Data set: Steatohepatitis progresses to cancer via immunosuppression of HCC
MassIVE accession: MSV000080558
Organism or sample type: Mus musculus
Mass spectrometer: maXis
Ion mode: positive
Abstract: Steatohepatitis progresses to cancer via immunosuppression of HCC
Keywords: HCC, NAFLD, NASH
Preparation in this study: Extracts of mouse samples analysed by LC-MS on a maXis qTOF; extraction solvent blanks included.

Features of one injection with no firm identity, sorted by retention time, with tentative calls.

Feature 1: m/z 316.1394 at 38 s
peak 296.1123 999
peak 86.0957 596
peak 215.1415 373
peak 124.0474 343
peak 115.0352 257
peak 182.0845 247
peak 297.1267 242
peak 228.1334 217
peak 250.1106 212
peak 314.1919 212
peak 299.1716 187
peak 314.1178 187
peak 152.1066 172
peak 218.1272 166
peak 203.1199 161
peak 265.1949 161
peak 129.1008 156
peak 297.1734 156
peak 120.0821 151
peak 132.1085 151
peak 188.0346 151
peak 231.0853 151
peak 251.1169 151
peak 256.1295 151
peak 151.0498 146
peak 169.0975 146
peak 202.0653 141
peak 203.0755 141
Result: Ion formula probably C12H23NNaO7+. Another ion of the same compound would help confirm this.

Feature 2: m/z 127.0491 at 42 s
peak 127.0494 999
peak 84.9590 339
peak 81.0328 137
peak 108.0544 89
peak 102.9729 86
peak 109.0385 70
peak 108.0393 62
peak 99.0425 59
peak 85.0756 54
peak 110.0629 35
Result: Precursor loses H2O to 109.0385. No confident formula. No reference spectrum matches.

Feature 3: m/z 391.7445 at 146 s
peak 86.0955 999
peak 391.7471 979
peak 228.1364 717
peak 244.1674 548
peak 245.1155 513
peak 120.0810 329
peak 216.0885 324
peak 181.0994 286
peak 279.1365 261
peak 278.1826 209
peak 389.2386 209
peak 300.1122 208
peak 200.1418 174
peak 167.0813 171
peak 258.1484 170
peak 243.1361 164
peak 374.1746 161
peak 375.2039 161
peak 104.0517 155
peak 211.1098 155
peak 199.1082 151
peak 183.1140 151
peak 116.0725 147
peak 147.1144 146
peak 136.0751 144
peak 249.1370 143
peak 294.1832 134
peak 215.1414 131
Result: Small ions: 116.0725 C5H10NO2+, 86.0955 C5H12N+. Commonly read as 86.0955 (leucine or isoleucine immonium), though other structures fit. No confident formula. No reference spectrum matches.
